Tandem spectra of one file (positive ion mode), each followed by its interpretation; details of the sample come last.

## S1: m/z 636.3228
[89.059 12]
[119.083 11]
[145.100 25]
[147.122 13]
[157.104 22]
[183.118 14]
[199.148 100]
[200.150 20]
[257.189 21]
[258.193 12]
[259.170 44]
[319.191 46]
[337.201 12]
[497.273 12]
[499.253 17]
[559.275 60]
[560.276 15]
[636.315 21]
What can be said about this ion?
Low-mass fragments fit 89.059 C4H9O2+. No confident formula. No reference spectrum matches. Retention time: 316 s.

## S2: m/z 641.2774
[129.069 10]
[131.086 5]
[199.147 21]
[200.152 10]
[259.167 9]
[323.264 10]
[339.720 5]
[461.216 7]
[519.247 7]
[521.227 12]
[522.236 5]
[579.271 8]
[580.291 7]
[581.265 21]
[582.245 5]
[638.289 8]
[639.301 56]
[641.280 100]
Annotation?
Mass differences fit C6H12O6 to 461.216. Low-mass fragments fit 131.086 C10H11+. No confident formula. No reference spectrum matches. Retention time: 316 s.

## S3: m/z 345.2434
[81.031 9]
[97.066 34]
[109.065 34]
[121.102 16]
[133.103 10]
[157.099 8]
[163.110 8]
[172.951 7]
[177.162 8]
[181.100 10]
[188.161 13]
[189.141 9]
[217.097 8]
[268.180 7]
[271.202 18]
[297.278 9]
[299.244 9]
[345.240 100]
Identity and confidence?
Tentatively Testosterone propionate, CCC(=O)OC1CCC2C3CCC4=CC(=O)CCC4(C)C3CCC12C or a related isomer (C22H32O3, [M+H]+). Retention time: 317 s.

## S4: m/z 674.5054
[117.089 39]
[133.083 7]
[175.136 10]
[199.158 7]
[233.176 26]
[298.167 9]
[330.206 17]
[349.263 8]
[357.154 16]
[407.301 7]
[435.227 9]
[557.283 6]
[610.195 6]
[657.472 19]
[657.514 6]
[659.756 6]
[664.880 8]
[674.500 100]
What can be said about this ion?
The ion is C33H72NO12+. A better scan would help confirm this. Retention time: 317 s.

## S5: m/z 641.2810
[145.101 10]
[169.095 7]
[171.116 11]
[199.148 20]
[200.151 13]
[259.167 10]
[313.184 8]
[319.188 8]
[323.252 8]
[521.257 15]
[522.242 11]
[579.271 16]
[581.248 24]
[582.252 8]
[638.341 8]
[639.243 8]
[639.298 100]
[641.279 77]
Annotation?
Low-mass fragments fit 145.101 C11H13+. No confident formula. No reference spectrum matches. Retention time: 317 s.

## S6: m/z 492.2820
[91.056 14] (C4H8FO+)
[105.070 18] (C8H9+)
[119.084 24]
[121.099 16]
[133.102 27]
[145.103 16]
[147.116 21] (C11H15+)
[175.148 100] (C13H19+)
[227.202 16]
[233.184 16] (C12H23F2N2+)
[235.168 37] (C13H21N3O+•)
[251.196 21]
[295.184 26] (C21H24F+)
[415.237 69]
[421.135 34]
[426.136 17]
[433.222 15] (C28H29F2NO+•)
[444.144 19]
Best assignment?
Ion formula probably C30H36F2N3O+. Estimated probability 0.58. Retention time: 317 s.

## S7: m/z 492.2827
[119.085 24] (C9H11+)
[133.100 26]
[147.115 20]
[175.148 100] (C13H19+)
[209.192 17]
[233.189 23] (C16H25O+)
[235.166 32]
[293.214 17] (C21H27N+•)
[296.200 14] (C20H26NO+)
[353.232 26] (C20H33O5+)
[355.167 14]
[355.211 31] (C19H31O6+)
[356.215 14]
[405.163 16]
[415.230 45]
[416.234 22]
[435.234 29]
[444.141 19]
What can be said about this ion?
C23H42NO10+; most likely C23H38O10 as [M+NH4]+. No structure assigned. A better scan would help confirm this. Estimated probability 0.85. Retention time: 318 s.

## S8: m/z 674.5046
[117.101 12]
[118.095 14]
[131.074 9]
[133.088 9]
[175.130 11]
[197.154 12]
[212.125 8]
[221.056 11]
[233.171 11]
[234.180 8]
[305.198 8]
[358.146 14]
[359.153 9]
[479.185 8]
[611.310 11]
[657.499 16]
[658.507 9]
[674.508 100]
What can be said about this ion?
The ion is C33H72NO12+. A better scan would help confirm this. Retention time: 318 s.

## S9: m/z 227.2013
[81.070 8] (C6H9+)
[83.084 10]
[95.084 17]
[97.064 14] (C6H9O+)
[97.101 13] (C7H13+)
[107.083 13]
[111.083 15]
[115.075 17] (C6H11O2+)
[121.103 9]
[125.096 10] (C8H13O+)
[129.091 14] (C7H13O2+ (C7H14 lost))
[135.116 24]
[149.137 9]
[153.127 8] (C10H17O+ (C4H10O lost))
[171.137 10] (C10H19O2+ (C4H8 lost))
[191.180 100] (C14H23+ (2 H2O lost))
[209.188 64]
[227.199 21] (precursor)
What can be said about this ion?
C14H27O2+; most likely C14H26O2 as [M+H]+. No structure assigned. A better scan would help confirm this. Estimated probability 0.83. Retention time: 319 s.
Possible structures for C14H26O2 [M+H]+ (probability): 17% delta-Tetradecalactone, CCCCCCCCCC1CCCC(=O)O1; 83% none of these

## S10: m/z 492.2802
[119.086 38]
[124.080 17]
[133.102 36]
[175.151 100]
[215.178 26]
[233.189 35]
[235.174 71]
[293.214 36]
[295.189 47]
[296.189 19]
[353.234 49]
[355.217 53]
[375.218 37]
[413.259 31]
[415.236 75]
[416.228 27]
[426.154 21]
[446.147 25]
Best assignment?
Ion formula probably C23H42NO10+. A better scan would help confirm this. Retention time: 319 s.

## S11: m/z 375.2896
[95.086 8] (C7H11+)
[109.105 9]
[133.100 9]
[135.121 13]
[145.102 10] (C11H13+)
[161.131 11]
[175.150 22]
[201.169 8]
[209.155 11]
[221.153 16] (C14H21O2+)
[243.212 19] (C18H27+)
[275.175 8]
[321.262 10]
[335.154 15]
[339.267 10] (C24H35O+ (2 H2O lost))
[357.223 8]
[357.278 100] (C24H37O2+ (H2O lost))
[358.283 41]
Identity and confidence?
The ion is C24H39O3+. A better scan would help confirm this. Estimated probability 0.98. Retention time: 321 s.

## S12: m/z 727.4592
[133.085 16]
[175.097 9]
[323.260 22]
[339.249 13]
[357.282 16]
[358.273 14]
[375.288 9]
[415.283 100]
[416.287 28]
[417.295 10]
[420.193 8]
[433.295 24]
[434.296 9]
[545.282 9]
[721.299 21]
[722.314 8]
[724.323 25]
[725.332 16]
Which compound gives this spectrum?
No confident formula. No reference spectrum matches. Retention time: 321 s.

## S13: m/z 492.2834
[117.070 13] (C9H9+)
[119.088 24]
[120.087 12]
[133.104 25]
[145.100 13] (C11H13+)
[175.148 100] (C13H19+)
[176.150 33]
[233.189 18] (C16H25O+)
[235.166 18]
[293.210 12] (C18H29O3+)
[353.236 22]
[375.212 12]
[413.256 32] (C22H37O7+ (CH5NO3 lost))
[415.234 65] (C21H35O8+ (C2H7NO2 lost))
[416.240 15]
[426.144 16]
[435.234 16]
[444.148 18]
Which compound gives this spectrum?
Ion formula probably C23H42NO10+. A better scan would help confirm this. Estimated probability 0.70. Retention time: 324 s.

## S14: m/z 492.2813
[91.055 5] (C7H7+)
[119.086 9] (C9H11+)
[175.148 100] (C13H19+)
[176.152 15]
[233.190 8] (C16H25O+)
[235.172 6]
[295.193 7]
[353.229 8]
[354.237 5]
[355.217 8]
[413.253 15] (C22H37O7+ (CH5NO3 lost))
[415.232 49] (C21H35O8+ (C2H7NO2 lost))
[416.236 13]
[417.238 4]
[421.132 5]
[435.237 4]
[444.145 8]
[492.282 7] (precursor)
Annotation?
C23H42NO10+; most likely C23H38O10 as [M+NH4]+. No structure assigned. Likely class: Carboxylic acids and derivatives. Estimated probability 0.85. Retention time: 324 s.
Possible structures for C23H38O10 [M+NH4]+ (probability): 9% (4,6,7,9-tetraacetyloxy-5-propyldecan-2-yl) acetate, CCCC(C(CC(C)OC(C)=O)OC(C)=O)C(OC(C)=O)C(CC(C)OC(C)=O)OC(C)=O; 5% CCCC(CC(CC(CC(CC(C)OC(C)=O)OC(C)=O)OC(C)=O)OC(C)=O)OC(C)=O (in silico); 86% none of these

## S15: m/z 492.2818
[93.069 4]
[119.086 15] (C9H11+)
[133.100 5]
[147.119 4]
[175.148 100] (C13H19+)
[176.152 19]
[215.182 3]
[233.193 5]
[235.166 6]
[293.208 4]
[295.192 4] (C17H27O4+)
[353.233 4]
[355.212 11] (C19H31O6+)
[413.257 8]
[415.234 44] (C21H35O8+ (C2H7NO2 lost))
[416.238 12]
[417.238 3]
[426.138 3]
Annotation?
C23H42NO10+; most likely C23H38O10 as [M+NH4]+. No structure assigned. Estimated probability 0.86. Retention time: 325 s.
Possible structures for C23H38O10 [M+NH4]+ (probability): 9% (4,6,7,9-tetraacetyloxy-5-propyldecan-2-yl) acetate, CCCC(C(CC(C)OC(C)=O)OC(C)=O)C(OC(C)=O)C(CC(C)OC(C)=O)OC(C)=O; 5% CCCC(CC(CC(CC(CC(C)OC(C)=O)OC(C)=O)OC(C)=O)OC(C)=O)OC(C)=O (in silico); 86% none of these

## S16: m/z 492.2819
[105.068 3]
[107.085 5] (C8H11+)
[119.086 13] (C9H11+)
[133.100 5]
[134.103 3]
[147.116 5] (C11H15+)
[175.148 100] (C13H19+)
[176.152 21]
[235.174 4]
[295.192 6] (C17H27O4+)
[353.231 4]
[355.212 10] (C19H31O6+)
[356.212 5]
[413.254 6] (C22H37O7+ (CH5NO3 lost))
[415.232 55] (C21H35O8+ (C2H7NO2 lost))
[416.237 15]
[417.244 6]
[492.281 3] (precursor)
Identity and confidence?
C23H42NO10+; most likely C23H38O10 as [M+NH4]+. No structure assigned. Likely class: Carboxylic acids and derivatives. Estimated probability 0.87. Retention time: 326 s.
Possible structures for C23H38O10 [M+NH4]+ (probability): 9% (4,6,7,9-tetraacetyloxy-5-propyldecan-2-yl) acetate, CCCC(C(CC(C)OC(C)=O)OC(C)=O)C(OC(C)=O)C(CC(C)OC(C)=O)OC(C)=O; 5% CCCC(CC(CC(CC(CC(C)OC(C)=O)OC(C)=O)OC(C)=O)OC(C)=O)OC(C)=O (in silico); 86% none of these

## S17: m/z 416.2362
[85.065 4] (C5H9O+)
[93.024 4]
[107.083 4]
[119.085 30] (C9H11+)
[121.101 4] (C9H13+)
[127.078 4]
[131.085 6] (C10H11+)
[133.102 16]
[159.116 4]
[171.103 4]
[175.149 100] (C13H19+)
[176.150 17]
[193.157 5]
[231.071 4]
[397.314 13]
[398.305 4]
[399.351 6]
[416.236 23] (precursor)
Annotation?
Ion formula probably C23H34N3O2S+. Estimated probability 0.60. Retention time: 326 s.

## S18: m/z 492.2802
[119.085 8] (C9H11+)
[133.102 10]
[147.119 3]
[175.149 100] (C13H19+)
[176.151 12]
[233.191 2]
[235.167 6]
[353.230 4]
[355.209 8]
[356.210 2]
[413.249 3]
[415.232 45] (C21H35O8+ (C2H7NO2 lost))
[416.235 17]
[419.181 3]
[437.188 3]
Identity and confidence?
C23H42NO10+; most likely C23H38O10 as [M+NH4]+. No structure assigned. Likely class: Carboxylic acids and derivatives. Estimated probability 0.86. Retention time: 327 s.
Possible structures for C23H38O10 [M+NH4]+ (probability): 9% (4,6,7,9-tetraacetyloxy-5-propyldecan-2-yl) acetate, CCCC(C(CC(C)OC(C)=O)OC(C)=O)C(OC(C)=O)C(CC(C)OC(C)=O)OC(C)=O; 5% CCCC(CC(CC(CC(CC(C)OC(C)=O)OC(C)=O)OC(C)=O)OC(C)=O)OC(C)=O (in silico); 86% none of these

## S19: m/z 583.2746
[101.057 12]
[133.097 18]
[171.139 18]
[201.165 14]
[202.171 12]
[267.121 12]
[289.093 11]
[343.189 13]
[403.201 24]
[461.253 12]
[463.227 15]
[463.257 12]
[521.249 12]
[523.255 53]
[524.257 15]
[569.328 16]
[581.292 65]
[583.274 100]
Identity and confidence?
Ion formula probably C27H44NaO12+. A better scan would help confirm this. Retention time: 327 s.

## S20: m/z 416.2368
[83.090 10]
[93.068 7]
[95.084 9]
[96.092 7]
[119.087 16]
[129.072 6]
[133.065 8] (C9H9O+)
[133.099 17]
[134.106 9]
[147.116 12] (C11H15+)
[171.015 6]
[175.148 100] (C13H19+)
[176.152 26]
[235.172 6] (C12H27O2S+)
[276.084 6]
[279.866 6]
[414.343 7]
[416.231 26]
Best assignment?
C23H34N3O2S+; most likely C23H33N3O2S as [M+H]+. No structure assigned. A better scan would help confirm this. Estimated probability 0.76. Retention time: 327 s.
Possible structures for C23H33N3O2S [M+H]+ (probability): 11% Cc1cc(C(C)(C)C)cc(C)c1CN1CCN(c2ccc(S(N)(=O)=O)cc2)CC1; 89% none of these

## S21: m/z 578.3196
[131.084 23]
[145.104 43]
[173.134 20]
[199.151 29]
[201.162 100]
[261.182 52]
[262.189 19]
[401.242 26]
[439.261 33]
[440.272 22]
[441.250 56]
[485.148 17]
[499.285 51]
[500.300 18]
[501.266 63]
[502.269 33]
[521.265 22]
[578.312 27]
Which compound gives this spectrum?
Ion formula probably C27H48NO12+. A better scan would help confirm this. Retention time: 328 s.

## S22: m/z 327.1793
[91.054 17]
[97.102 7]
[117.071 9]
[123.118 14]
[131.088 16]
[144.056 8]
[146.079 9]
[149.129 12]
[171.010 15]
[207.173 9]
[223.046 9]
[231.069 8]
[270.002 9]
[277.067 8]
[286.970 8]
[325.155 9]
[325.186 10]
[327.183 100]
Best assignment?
Low-mass fragments fit 117.071 C9H9+, 91.054 C7H7+. No confident formula. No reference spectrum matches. Retention time: 328 s.

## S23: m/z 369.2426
[121.065 100] (C8H9O+)
[135.080 7] (C9H11O+)
[135.115 21]
[147.079 10]
[177.055 35] (C10H9O3+)
[189.167 14]
[217.161 7]
[235.171 8] (C15H23O2+)
[245.083 8]
[269.189 29] (C19H25O+)
[285.115 23]
[323.237 14] (C23H31O+ (CH2O2 lost))
[327.197 11] (C21H27O3+ (C3H6 lost))
[345.208 17]
[351.232 9] (C24H31O2+ (H2O lost))
[367.190 11]
[367.252 9]
[369.241 34] (precursor)
Identity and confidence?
Ion formula probably C24H33O3+. Estimated probability 0.65. Retention time: 329 s.

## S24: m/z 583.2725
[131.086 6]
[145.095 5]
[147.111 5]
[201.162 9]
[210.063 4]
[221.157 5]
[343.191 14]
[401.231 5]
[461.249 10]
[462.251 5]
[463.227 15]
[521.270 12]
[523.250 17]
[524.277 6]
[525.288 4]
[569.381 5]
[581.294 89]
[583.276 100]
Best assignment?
Ion formula probably C27H44NaO12+. A better scan would help confirm this. Retention time: 329 s.

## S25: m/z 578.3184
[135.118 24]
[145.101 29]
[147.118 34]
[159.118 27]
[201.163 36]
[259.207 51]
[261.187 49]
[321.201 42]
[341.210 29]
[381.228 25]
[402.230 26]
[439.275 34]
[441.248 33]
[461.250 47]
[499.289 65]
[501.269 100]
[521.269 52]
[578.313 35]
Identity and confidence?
Ion formula probably C27H48NO12+. A better scan would help confirm this. Retention time: 329 s.

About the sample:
Source: Homo sapiens
Mass spectrometer: maXis
Study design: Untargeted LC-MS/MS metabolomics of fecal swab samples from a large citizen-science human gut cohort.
Material: feces
Clinical group: healthy
Extract: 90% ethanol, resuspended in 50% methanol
Data set: AmericanGut3K dataset
